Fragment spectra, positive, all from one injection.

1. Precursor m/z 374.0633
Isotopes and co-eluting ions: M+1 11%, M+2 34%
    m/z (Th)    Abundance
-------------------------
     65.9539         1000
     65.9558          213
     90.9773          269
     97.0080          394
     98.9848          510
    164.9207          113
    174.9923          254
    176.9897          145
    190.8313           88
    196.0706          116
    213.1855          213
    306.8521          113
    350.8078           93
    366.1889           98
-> Reads as inorganic or metal-containing ion. A better scan would help confirm this. RT 295 s. Collision energy 27.5.

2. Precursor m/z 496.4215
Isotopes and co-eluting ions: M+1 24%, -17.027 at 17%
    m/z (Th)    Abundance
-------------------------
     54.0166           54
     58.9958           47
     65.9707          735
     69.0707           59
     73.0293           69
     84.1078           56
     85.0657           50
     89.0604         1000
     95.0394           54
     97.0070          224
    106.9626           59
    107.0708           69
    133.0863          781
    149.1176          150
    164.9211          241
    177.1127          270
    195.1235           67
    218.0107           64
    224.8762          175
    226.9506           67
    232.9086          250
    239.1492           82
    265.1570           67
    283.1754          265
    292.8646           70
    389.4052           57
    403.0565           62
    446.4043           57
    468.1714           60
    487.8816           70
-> Likely formula C26H54O7 ([M+NH4]+, ion C26H58NO7+). RT 296 s. Collision energy 27.5.
Structure candidates for C26H54O7 [M+NH4]+, most likely first: 3,6,9,12,15,18-Hexaoxadotriacontan-1-ol, CCCCCCCCCCCCCCOCCOCCOCCOCCOCCOCCO 0.30; CCCCCCCCCCCCC(C)OCCOCCOCCOCCOCCOCCO (in silico) 0.05; none of these 0.65
Assigned peaks: 283.1754 = C12H27O7+; 239.1492 = C10H23O6+; 195.1235 = C8H19O5+; 149.1176 = C7H17O3+; 107.0708 = C4H11O3+; 85.0657 = C5H9O+; 73.0293 = C3H5O2+; 69.0707 = C5H9+

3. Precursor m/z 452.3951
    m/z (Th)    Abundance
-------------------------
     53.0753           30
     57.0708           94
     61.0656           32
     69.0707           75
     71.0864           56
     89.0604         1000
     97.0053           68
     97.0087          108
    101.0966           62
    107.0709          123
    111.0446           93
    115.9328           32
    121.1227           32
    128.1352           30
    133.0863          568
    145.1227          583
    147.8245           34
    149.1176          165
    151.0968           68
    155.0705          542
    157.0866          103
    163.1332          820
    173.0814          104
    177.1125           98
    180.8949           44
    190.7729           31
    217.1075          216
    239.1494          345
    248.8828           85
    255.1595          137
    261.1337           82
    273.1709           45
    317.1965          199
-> Likely formula C24H50O6 ([M+NH4]+, ion C24H54NO6+). The spectrum may be mixed. RT 297 s. Collision energy 27.5.
Structure candidates for C24H50O6 [M+NH4]+, most likely first: CCCCCCCCCCCCCCOCCOCCOCCOCCOCCO 0.19; CCCCCCCCCCOCCOCCOCCOCCOCCOCCCC 0.09; none of these 0.72
Assigned peaks: 239.1494 = C10H23O6+; 173.0814 = C8H13O4+; 163.1332 = C8H19O3+; 157.0866 = C8H13O3+; 155.0705 = C8H11O3+; 151.0968 = C6H15O4+; 149.1176 = C7H17O3+; 145.1227 = C8H17O2+; 111.0446 = C6H7O2+; 107.0709 = C4H11O3+; 101.0966 = C6H13O+; 71.0864 = C5H11+; 69.0707 = C5H9+; 57.0708 = C4H9+

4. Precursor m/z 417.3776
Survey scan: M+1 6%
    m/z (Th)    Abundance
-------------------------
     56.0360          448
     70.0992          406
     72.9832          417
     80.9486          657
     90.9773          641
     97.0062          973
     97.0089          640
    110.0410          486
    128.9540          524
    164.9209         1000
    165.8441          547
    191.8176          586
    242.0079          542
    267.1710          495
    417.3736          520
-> Best ion formula, uncertain: C24H50NO4+. The selected precursor is its M+1 isotope peak. RT 297 s. Collision energy 27.5.

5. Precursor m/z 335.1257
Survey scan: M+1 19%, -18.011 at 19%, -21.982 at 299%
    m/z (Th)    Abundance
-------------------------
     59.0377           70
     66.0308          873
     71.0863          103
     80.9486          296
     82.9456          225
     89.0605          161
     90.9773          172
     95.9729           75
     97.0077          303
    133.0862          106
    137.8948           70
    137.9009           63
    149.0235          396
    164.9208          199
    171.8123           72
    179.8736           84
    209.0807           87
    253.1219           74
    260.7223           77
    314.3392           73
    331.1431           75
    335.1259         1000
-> Ion formula C19H20NaO4+; adduct and structure open. This ion alone may not settle the call. RT 298 s. Collision energy 27.5.

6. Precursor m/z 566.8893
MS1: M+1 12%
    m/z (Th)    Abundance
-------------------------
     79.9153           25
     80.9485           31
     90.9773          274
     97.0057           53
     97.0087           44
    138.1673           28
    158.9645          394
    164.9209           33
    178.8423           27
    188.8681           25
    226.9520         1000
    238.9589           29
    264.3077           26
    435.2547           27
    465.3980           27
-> Reads as inorganic or metal-containing ion. RT 298 s. Collision energy 27.5.

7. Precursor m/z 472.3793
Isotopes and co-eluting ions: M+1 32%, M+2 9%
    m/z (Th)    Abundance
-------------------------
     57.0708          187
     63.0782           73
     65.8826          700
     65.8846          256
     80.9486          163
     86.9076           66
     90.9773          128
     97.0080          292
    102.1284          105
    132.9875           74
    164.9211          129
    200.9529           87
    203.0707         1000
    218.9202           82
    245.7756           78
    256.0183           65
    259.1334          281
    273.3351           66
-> Ion formula C30H50NO3+; adduct and structure open. A better scan would help confirm this. Much of the strong signal is not assigned to this ion. RT 299 s. Collision energy 27.5.

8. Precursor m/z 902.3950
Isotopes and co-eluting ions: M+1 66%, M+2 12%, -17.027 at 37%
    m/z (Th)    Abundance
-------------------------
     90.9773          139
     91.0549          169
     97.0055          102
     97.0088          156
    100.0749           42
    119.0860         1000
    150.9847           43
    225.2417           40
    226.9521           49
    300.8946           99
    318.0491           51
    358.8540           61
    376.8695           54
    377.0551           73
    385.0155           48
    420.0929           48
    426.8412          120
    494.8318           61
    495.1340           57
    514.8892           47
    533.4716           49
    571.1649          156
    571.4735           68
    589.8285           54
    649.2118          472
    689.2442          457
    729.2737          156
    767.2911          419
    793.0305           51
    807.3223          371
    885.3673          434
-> Best ion formula, uncertain: C53H62NO8P2+. This ion alone may not settle the call. RT 300 s. Collision energy 27.5.
Assigned peaks: 807.3223 = C47H53O8P2+ (C6H9N lost); 767.2911 = C44H49O8P2+ (C9H13N lost); 689.2442 = C38H43O8P2+; 649.2118 = C35H39O8P2+; 571.1649 = C29H33O8P2+; 495.1340 = C23H29O8P2+; 420.0929 = C23H20NO3P2+; 377.0551 = C14H19O8P2+; 119.0860 = C9H11+; 97.0055 = CH6O3P+; 91.0549 = C7H7+

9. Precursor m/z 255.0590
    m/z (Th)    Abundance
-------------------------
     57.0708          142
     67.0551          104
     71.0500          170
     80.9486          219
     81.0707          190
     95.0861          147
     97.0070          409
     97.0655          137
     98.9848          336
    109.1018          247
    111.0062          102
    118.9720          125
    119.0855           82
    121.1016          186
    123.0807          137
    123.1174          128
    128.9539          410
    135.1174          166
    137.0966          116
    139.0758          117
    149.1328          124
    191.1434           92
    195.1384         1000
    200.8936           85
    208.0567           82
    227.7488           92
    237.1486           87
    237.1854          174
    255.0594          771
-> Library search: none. No formula scored well. The spectrum may be mixed. RT 301 s. Collision energy 27.5.

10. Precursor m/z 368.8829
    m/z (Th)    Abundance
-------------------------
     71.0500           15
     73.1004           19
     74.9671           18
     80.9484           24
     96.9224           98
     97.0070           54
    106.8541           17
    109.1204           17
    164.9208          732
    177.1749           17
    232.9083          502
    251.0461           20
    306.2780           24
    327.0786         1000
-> Reads as inorganic or metal-containing ion. The spectrum may be mixed. RT 301 s. Collision energy 27.5.

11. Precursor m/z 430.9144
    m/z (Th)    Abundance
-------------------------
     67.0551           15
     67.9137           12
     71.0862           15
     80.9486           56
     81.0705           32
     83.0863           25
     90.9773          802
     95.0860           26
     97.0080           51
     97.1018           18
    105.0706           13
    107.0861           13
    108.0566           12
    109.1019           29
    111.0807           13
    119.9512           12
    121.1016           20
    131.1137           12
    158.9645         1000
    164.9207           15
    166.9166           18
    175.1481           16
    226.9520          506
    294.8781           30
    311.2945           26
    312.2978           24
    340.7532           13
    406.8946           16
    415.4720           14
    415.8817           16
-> Reads as salt cluster ion (C6H6O12Na7+). The spectrum may be mixed. RT 303 s. Collision energy 27.5.

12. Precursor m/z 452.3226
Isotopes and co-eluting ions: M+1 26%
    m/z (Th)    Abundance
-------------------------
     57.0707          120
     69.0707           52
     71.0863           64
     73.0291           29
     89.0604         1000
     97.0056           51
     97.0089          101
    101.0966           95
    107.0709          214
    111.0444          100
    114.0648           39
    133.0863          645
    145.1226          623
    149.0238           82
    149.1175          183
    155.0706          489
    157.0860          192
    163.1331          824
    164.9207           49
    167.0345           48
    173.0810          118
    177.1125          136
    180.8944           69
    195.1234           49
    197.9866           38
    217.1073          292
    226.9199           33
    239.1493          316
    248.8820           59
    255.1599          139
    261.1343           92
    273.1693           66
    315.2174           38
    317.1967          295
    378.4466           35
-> Likely Bis[2-(2-butoxyethoxy)ethyl] hexandioate, CCCCOCCOCCOC(=O)CCCCC(=O)OCCOCCOCCCC (C22H42O8, [M+NH4]+). RT 303 s. Collision energy 27.5.
Structure candidates for C22H42O8 [M+NH4]+, most likely first: Bis[2-(2-butoxyethoxy)ethyl] hexandioate, CCCCOCCOCCOC(=O)CCCCC(=O)OCCOCCOCCCC 0.71; none of these 0.29
Assigned peaks: 239.1493 = C10H23O6+; 217.1073 = C10H17O5+; 195.1234 = C8H19O5+; 177.1125 = C8H17O4+; 173.0810 = C8H13O4+; 167.0345 = C8H7O4+; 163.1331 = C8H19O3+; 157.0860 = C8H13O3+; 155.0706 = C8H11O3+; 149.1175 = C7H17O3+; 149.0238 = C8H5O3+; 145.1226 = C8H17O2+; 133.0863 = C6H13O3+; 111.0444 = C6H7O2+; 107.0709 = C4H11O3+; 101.0966 = C6H13O+; 89.0604 = C4H9O2+; 71.0863 = C5H11+; 69.0707 = C5H9+; 57.0707 = C4H9+

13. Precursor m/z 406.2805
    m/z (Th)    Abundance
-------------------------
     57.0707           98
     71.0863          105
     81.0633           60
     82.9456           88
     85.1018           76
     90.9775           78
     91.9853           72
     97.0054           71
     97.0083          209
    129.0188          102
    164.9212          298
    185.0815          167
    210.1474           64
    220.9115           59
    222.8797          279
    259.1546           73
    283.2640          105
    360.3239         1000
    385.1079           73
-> Best ion formula, uncertain: C20H40NO7+. Much of the strong signal is not assigned to this ion. The spectrum may be mixed. RT 304 s. Collision energy 27.5.

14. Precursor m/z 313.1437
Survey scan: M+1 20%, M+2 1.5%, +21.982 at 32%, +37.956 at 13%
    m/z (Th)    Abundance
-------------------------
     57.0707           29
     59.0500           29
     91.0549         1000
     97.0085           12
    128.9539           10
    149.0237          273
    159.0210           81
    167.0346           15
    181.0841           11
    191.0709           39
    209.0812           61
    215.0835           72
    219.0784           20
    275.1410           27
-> Likely Benzyl butyl phthalate, CCCCOC(=O)c1ccccc1C(=O)OCc1ccccc1 or a close isomer (C19H20O4, [M+H]+). Class: Benzene and substituted derivatives. RT 305 s. Collision energy 27.5.
Structure candidates for C19H20O4 [M+H]+, most likely first: Benzyl butyl phthalate, CCCCOC(=O)c1ccccc1C(=O)OCc1ccccc1 0.83; none of these 0.17
Assigned peaks: 209.0812 = C11H13O4+ (C8H8 lost); 149.0237 = C8H5O3+ (C11H16O lost); 91.0549 = C7H7+

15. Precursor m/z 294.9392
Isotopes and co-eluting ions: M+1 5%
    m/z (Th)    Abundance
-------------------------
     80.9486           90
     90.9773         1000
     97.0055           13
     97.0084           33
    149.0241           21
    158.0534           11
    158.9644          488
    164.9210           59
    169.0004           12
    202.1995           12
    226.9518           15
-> Reads as inorganic or metal-containing ion. RT 306 s. Collision energy 27.5.

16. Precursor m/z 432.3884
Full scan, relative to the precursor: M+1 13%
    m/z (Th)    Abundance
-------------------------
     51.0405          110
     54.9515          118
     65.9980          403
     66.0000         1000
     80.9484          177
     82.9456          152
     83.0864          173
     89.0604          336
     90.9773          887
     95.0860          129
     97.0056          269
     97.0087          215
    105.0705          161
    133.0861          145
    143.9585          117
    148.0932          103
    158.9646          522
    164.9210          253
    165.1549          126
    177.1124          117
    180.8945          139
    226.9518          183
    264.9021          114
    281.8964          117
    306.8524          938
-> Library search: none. No formula scored well. By mass alone: 133.0861 C6H13O3+, 105.0705 C8H9+, 95.0860 C7H11+, 89.0604 C4H9O2+. Commonly read as 89.0604 (polyethylene glycol unit), though other structures fit. RT 306 s. Collision energy 27.5.

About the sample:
Acquired on: Thermo Q Exactive Orbitrap
Sample: run type: blank; method: ACN phase; reversed phase C18; positive mode
Study: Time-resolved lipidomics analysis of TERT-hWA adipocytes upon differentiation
